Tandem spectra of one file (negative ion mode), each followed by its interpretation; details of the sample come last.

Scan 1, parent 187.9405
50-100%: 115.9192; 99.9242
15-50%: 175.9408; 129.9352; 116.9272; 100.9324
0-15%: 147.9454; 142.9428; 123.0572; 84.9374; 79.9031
Likely inorganic or metal-containing ion. Confidence 0.80. RT 14.4 min. CE 30.

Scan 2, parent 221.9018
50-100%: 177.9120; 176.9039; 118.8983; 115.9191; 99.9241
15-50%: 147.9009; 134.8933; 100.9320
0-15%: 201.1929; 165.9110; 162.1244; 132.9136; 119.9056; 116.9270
Likely inorganic or metal-containing ion. Confidence 0.80. RT 14.4 min. CE 30.

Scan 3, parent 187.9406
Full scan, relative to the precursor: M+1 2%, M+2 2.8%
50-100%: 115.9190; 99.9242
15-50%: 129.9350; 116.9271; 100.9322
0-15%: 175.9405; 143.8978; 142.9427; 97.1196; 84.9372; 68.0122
Likely inorganic or metal-containing ion. Confidence 0.80. RT 14.4 min. CE 30.

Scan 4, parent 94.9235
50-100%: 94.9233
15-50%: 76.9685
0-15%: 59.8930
Likely inorganic or metal-containing ion. A better scan would help confirm this. Confidence 0.75. RT 14.4 min. CE 30.

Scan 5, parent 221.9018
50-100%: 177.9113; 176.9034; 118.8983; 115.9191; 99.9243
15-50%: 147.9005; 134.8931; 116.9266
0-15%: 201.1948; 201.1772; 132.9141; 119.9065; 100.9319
Likely inorganic or metal-containing ion. Confidence 0.80. RT 14.5 min. CE 30.

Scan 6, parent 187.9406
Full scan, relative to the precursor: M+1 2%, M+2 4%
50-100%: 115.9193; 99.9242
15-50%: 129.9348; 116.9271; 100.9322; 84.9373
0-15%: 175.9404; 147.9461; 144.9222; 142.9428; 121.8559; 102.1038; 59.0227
Likely inorganic or metal-containing ion. Confidence 0.80. RT 14.5 min. CE 30.

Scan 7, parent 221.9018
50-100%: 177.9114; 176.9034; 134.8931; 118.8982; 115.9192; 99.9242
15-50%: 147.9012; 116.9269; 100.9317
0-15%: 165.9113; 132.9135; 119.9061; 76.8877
Likely inorganic or metal-containing ion. Confidence 0.80. RT 14.5 min. CE 30.

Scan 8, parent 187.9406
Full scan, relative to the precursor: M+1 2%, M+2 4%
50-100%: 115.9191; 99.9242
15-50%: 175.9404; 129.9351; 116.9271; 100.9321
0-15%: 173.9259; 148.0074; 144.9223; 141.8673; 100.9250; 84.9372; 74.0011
Likely inorganic or metal-containing ion. Confidence 0.80. RT 14.5 min. CE 30.

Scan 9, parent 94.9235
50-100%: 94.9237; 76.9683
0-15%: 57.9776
Likely inorganic or metal-containing ion. A better scan would help confirm this. Confidence 0.75. RT 14.5 min. CE 30.

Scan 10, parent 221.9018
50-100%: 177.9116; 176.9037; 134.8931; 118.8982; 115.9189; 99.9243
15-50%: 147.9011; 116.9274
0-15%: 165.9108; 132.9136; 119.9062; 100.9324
Likely inorganic or metal-containing ion. Confidence 0.80. RT 14.6 min. CE 30.

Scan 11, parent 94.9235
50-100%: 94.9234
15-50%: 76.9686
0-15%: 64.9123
Likely inorganic or metal-containing ion. A better scan would help confirm this. Confidence 0.76. RT 14.6 min. CE 30.

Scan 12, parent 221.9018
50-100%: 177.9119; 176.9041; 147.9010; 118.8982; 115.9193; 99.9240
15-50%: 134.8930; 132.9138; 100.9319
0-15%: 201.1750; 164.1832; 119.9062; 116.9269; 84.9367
Likely inorganic or metal-containing ion. Confidence 0.80. RT 14.6 min. CE 30.

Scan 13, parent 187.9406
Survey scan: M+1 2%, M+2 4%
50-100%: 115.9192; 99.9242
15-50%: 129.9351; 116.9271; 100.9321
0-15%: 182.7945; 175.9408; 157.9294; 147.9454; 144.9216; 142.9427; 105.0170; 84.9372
Likely inorganic or metal-containing ion. Confidence 0.80. RT 14.6 min. CE 30.

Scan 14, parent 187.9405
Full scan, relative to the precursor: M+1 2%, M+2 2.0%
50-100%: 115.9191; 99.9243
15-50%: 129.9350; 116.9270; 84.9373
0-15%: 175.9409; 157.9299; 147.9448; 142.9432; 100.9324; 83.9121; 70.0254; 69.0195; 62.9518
Likely inorganic or metal-containing ion. Confidence 0.80. RT 14.7 min. CE 30.

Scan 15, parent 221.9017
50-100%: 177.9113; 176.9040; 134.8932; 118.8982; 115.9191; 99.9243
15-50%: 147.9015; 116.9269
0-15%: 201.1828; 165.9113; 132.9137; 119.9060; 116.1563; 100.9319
Likely inorganic or metal-containing ion. Confidence 0.80. RT 14.7 min. CE 30.

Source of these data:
Organism: Homo sapiens
Instrument: Thermo Q Exactive Plus Orbitrap
Time: time point 3
Material: jejunum lumen supernatant
Method: HILIC, negative mode
Sample: factor: Time point 3
Project: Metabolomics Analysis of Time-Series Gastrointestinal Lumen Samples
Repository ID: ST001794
